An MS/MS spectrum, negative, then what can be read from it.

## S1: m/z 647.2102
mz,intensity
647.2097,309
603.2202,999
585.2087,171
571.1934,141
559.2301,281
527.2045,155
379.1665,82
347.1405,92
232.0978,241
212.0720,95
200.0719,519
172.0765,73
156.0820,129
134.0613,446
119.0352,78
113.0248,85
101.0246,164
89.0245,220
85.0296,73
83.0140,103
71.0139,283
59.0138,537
Ranked ion formulas (unconfirmed): C30H35N2O14-, score 0.15. Losses from the precursor: CO2 to 603.2202. Low-mass fragments fit 156.0820 C11H10N-, 119.0352 C4H7O4-, 113.0248 C5H5O3-, 101.0246 C4H5O3-, 89.0245 C3H5O3-, 85.0296 C4H5O2-, 83.0140 C4H3O2-, 71.0139 C3H3O2-, 59.0138 C2H3O2-. Possible markers: 89.0245 (lactate). CE 27.5.

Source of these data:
Organism listed for the study: Aconitum carmichaelii
Mass spectrometer: Q Exactive
Study: Reference metabolome of Aconitum carmichaelii, several tissues, redundant spectra removed
